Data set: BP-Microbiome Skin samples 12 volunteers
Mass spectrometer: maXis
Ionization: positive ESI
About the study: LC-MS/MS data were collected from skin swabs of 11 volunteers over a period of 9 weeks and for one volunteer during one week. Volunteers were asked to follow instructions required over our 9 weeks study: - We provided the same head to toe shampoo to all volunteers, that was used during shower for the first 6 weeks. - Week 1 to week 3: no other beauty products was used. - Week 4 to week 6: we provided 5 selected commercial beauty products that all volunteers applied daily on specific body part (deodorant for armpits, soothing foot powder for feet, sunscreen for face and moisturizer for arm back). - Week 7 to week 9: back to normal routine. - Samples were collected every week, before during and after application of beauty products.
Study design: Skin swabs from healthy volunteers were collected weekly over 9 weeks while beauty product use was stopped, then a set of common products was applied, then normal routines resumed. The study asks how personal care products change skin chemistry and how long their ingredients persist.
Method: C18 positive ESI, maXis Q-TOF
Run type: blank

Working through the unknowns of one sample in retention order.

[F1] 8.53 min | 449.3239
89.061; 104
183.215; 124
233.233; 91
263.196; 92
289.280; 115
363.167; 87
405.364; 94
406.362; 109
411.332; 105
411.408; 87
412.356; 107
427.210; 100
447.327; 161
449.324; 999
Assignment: Tentative composition C25H46NaO5+. Another ion of the same compound would help confirm this.

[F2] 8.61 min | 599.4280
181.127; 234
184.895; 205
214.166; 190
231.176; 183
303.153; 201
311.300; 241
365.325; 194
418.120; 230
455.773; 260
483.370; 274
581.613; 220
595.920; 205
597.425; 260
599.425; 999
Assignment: Tentative composition C35H60NaO6+. Another ion of the same compound would help confirm this. Much of the strong signal is not assigned to this ion.

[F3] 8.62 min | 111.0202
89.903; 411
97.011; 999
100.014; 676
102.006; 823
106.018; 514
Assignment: Tentative composition C2H8O3P+. This scan alone may not settle the call.

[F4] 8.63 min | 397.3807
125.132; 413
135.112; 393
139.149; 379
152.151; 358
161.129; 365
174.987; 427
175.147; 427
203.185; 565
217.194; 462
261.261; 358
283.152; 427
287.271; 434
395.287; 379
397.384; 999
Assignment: Tentative composition C29H49+. May be an in-source fragment. Much of the strong signal is not assigned to this ion.

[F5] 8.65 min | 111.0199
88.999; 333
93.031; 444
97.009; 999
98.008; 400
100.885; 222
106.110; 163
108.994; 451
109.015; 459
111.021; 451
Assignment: Tentative composition C2H8O3P+. This scan alone may not settle the call. Much of the strong signal is not assigned to this ion.

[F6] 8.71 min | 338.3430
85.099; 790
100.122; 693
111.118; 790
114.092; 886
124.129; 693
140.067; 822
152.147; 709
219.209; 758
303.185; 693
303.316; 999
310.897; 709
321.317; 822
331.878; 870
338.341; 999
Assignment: Tentative composition C22H44NO+. This scan alone may not settle the call.

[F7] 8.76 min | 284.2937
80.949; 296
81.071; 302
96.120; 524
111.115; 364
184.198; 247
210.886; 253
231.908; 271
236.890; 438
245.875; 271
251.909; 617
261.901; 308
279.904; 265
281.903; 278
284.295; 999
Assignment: Tentative composition C18H38NO+. This scan alone may not settle the call. Much of the strong signal is not assigned to this ion.

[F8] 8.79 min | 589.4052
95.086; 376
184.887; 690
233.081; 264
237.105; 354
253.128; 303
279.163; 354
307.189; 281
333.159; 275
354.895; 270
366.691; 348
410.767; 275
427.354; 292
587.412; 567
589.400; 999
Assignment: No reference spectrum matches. No confident formula. Losses from the precursor: C6H10O5 to 427.354. Fragments with one fitting formula: 95.086 C7H11+.

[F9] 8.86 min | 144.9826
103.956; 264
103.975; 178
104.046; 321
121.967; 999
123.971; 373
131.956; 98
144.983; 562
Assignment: Likely inorganic or metal-containing ion. (p = 0.80)

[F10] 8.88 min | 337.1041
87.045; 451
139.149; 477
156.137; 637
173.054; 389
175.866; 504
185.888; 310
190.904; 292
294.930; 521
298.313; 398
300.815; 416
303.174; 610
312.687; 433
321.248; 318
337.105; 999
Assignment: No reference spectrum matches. No confident formula. Fragments with one fitting formula: 139.149 C10H19+, 87.045 C4H7O2+.

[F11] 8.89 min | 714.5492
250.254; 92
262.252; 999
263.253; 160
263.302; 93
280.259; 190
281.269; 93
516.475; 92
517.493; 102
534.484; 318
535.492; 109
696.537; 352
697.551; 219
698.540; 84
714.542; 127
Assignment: A weak lead: HexCer 34:2;O3, C40H75NO9, [M+H]+. (p = 0.56)

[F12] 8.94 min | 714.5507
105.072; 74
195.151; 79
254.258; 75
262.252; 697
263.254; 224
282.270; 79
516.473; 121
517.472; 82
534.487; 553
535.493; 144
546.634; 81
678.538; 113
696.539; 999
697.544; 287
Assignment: A weak lead: HexCer 34:2;O3, C40H75NO9, [M+H]+. (p = 0.57)

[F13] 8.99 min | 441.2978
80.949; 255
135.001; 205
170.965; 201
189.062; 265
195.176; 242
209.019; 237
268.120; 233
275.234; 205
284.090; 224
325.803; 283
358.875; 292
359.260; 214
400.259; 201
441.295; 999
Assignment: The ion is C26H42NaO4+. Another ion of the same compound would help confirm this. Much of the strong signal is not assigned to this ion.

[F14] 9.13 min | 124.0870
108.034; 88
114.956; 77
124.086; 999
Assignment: The ion is C6H10N3+. This scan alone may not settle the call.

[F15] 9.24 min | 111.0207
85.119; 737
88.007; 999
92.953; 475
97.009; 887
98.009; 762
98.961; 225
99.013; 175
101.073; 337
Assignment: Tentative composition C2H8O3P+. Much of the strong signal is not assigned to this ion.

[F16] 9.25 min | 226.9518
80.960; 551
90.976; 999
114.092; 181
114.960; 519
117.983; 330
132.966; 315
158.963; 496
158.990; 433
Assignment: Likely inorganic or metal-containing ion. This scan alone may not settle the call. (p = 0.78)

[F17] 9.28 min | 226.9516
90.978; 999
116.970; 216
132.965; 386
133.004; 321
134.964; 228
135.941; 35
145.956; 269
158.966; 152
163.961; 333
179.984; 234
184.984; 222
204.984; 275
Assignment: Likely inorganic or metal-containing ion. This scan alone may not settle the call. (p = 0.78)

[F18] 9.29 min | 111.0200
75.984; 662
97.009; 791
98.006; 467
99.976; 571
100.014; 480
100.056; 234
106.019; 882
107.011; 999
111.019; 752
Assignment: Tentative composition C2H8O3P+. This scan alone may not settle the call.

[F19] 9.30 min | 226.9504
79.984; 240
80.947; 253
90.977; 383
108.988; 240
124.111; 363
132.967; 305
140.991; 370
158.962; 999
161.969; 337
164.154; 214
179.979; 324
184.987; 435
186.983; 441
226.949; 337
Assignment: Likely inorganic or metal-containing ion. This scan alone may not settle the call. (p = 0.78)

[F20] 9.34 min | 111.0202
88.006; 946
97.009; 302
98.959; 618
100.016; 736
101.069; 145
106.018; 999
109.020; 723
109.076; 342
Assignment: Tentative composition C2H8O3P+. This scan alone may not settle the call. Much of the strong signal is not assigned to this ion.

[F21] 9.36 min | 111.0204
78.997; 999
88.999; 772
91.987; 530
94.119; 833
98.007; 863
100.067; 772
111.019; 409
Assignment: Tentative composition C2H8O3P+. This scan alone may not settle the call. Much of the strong signal is not assigned to this ion.

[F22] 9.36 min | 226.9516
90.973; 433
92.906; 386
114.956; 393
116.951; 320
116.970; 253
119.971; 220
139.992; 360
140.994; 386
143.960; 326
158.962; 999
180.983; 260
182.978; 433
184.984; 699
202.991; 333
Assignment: Likely inorganic or metal-containing ion. This scan alone may not settle the call. (p = 0.78)

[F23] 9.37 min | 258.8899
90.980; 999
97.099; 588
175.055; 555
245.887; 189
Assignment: Likely inorganic or metal-containing ion. This scan alone may not settle the call. (p = 0.77)

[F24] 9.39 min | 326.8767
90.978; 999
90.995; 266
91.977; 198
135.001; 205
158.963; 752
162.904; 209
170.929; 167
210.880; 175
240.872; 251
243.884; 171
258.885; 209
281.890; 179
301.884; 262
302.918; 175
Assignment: Likely salt cluster ion: C2H4O4Cl2F3Na3K+. This scan alone may not settle the call. (p = 0.94)

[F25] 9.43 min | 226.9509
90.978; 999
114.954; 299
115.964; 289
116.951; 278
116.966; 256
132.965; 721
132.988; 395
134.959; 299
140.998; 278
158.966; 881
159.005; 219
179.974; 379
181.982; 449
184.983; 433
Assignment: Likely salt cluster ion: C3H3O6Na4+. This scan alone may not settle the call. (p = 0.95)

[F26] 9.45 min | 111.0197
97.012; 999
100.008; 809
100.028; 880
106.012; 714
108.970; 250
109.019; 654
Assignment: Tentative composition C2H8O3P+. This scan alone may not settle the call. Much of the strong signal is not assigned to this ion.

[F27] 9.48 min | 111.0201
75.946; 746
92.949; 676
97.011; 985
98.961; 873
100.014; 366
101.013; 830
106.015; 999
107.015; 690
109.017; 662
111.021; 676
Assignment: Tentative composition C2H8O3P+. This scan alone may not settle the call. Much of the strong signal is not assigned to this ion.

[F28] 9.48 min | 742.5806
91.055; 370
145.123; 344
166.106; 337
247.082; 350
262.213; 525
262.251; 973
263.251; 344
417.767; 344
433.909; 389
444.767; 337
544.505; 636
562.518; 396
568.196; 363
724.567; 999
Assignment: A weak lead: HexCer 36:2;O3, C42H79NO9, [M+H]+. Much of the strong signal is not assigned to this ion.

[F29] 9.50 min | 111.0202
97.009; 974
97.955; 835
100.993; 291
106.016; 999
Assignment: Tentative composition C2H8O3P+. This scan alone may not settle the call. Much of the strong signal is not assigned to this ion.
